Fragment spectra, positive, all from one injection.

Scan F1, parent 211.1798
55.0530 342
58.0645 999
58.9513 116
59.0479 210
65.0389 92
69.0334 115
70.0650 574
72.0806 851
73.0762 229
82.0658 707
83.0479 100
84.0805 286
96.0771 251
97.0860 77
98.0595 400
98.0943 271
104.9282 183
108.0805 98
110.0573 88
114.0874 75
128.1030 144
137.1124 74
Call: Ion C12H23N2O+, likely [M+H]+ of C12H22N2O; structure open. RT = 32 s.
Peak assignments: 108.0805: C7H10N+; 98.0595: C5H8NO+; 84.0805: C5H10N+; 83.0479: C5H7O+; 82.0658: C5H8N+; 73.0762: C3H9N2+; 72.0806: C4H10N+; 70.0650: C4H8N+; 69.0334: C4H5O+; 65.0389: C5H5+; 59.0479: C3H7O+; 58.0645: C3H8N+; 55.0530: C4H7+

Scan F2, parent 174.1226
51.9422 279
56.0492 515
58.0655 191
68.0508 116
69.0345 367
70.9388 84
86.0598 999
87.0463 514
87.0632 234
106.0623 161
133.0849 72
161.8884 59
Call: Ion C7H16N3O2+, likely [M+H]+ of C7H15N3O2; structure open. A better scan would help confirm this. RT = 33 s.
Peak assignments: 86.0598: C4H8NO+; 69.0345: C4H5O+; 68.0508: C4H6N+; 58.0655: C3H8N+; 56.0492: C3H6N+

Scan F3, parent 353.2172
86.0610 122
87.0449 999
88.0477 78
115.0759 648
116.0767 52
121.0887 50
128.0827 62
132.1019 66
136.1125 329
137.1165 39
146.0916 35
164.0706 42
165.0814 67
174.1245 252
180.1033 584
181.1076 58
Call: Candidate ion formulas, none certain: C17H29N4O4+, score 0.14. Fragments with one fitting formula: 136.1125 C9H14N+, 87.0449 C4H7O2+, 86.0610 C4H8NO+. RT = 33 s

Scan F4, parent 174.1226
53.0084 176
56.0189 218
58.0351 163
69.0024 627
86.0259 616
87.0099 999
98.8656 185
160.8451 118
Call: Ion formula probably C7H16N3O2+. A better scan would help confirm this. Some main peaks are unassigned, so the spectrum may be mixed. RT = 33 s

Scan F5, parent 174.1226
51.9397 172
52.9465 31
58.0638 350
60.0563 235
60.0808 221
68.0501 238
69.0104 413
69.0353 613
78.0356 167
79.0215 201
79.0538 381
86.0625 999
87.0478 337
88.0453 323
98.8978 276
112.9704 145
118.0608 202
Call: Composition C7H16N3O2+; not identified further. A better scan would help confirm this. Some main peaks are unassigned, so the spectrum may be mixed. RT = 34 s

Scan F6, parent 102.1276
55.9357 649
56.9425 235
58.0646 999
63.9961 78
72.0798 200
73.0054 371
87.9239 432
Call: Ion C6H16N+, likely [M+H]+ of C6H15N; structure open. Some main peaks are unassigned, so the spectrum may be mixed. RT = 35 s

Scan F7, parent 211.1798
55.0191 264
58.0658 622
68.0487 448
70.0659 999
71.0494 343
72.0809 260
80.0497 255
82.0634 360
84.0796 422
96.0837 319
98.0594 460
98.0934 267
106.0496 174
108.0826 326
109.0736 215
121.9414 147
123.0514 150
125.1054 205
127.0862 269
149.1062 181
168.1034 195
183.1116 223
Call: Ion C12H23N2O+, likely [M+H]+ of C12H22N2O; structure open. A better scan would help confirm this. RT = 35 s.
Peak assignments: 149.1062: C9H13N2+; 127.0862: C6H11N2O+; 98.0594: C5H8NO+; 84.0796: C5H10N+; 80.0497: C5H6N+; 72.0809: C4H10N+; 71.0494: C4H7O+; 70.0659: C4H8N+; 68.0487: C4H6N+; 58.0658: C3H8N+; 55.0191: C3H3O+

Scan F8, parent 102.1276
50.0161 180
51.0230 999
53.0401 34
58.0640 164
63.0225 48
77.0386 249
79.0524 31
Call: Ion C6H16N+, likely [M+H]+ of C6H15N; structure open. RT = 36 s

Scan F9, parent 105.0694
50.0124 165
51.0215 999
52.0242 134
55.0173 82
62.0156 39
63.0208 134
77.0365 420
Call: Composition C8H9+; not identified further. A better scan would help confirm this. RT = 37 s.
Peak assignments: 51.0215: C4H3+

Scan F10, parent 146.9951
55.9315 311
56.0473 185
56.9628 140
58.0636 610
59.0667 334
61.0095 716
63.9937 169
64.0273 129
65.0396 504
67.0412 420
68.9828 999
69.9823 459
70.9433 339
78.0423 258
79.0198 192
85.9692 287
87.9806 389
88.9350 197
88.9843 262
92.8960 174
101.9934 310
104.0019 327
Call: Likely inorganic or metal-containing ion. A better scan would help confirm this. RT = 37 s

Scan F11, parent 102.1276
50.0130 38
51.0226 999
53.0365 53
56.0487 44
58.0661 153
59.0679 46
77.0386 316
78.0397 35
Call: Composition C6H16N+; not identified further. A better scan would help confirm this. RT = 37 s

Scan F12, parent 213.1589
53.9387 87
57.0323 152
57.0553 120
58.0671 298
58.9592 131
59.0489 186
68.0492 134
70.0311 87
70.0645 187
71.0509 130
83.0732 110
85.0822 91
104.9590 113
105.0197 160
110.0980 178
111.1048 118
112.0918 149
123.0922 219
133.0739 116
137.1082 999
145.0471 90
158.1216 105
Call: Ion C11H21N2O2+, likely [M+H]+ of C11H20N2O2; structure open. RT = 39 s.
Peak assignments: 137.1082: C8H13N2+; 123.0922: C7H11N2+; 70.0645: C4H8N+; 68.0492: C4H6N+; 59.0489: C3H7O+; 57.0323: C3H5O+

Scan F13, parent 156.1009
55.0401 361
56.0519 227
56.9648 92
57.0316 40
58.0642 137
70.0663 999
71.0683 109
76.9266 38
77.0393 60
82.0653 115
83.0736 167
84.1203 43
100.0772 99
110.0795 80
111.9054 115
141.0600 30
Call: Ion C8H14NO2+, likely [M+H]+ of C8H13NO2; structure open. RT = 39 s.
Peak assignments: 82.0653: C5H8N+; 77.0393: C6H5+; 70.0663: C4H8N+; 58.0642: C3H8N+

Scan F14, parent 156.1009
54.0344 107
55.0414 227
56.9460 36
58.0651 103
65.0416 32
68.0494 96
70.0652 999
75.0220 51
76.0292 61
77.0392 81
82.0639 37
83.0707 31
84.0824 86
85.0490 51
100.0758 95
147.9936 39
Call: Ion C8H14NO2+, likely [M+H]+ of C8H13NO2; structure open. RT = 39 s.
Peak assignments: 100.0758: C5H10NO+; 77.0392: C6H5+; 70.0652: C4H8N+; 68.0494: C4H6N+; 58.0651: C3H8N+; 54.0344: C3H4N+

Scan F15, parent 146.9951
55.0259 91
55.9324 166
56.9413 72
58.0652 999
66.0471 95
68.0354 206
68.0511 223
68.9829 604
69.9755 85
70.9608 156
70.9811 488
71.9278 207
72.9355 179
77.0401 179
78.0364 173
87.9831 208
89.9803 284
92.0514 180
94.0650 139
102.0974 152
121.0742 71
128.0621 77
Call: Likely inorganic or metal-containing ion. A better scan would help confirm this. RT = 39 s

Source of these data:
Source given for the study: Marine sponges, algae and tunicates
Preparation in this study: Ethanol extracts partitioned with n-BuOH, analysed by UPLC-QTOF-MS/MS (Agilent 6545); pure compounds run as authentic standards.
Study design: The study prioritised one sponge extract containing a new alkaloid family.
Material: marine sponge n-BuOH extract
Extract: n-BuOH partition of EtOH extract
Method: UPLC-QTOF MS/MS, Agilent 6545
Study: Marine Specimens Lab
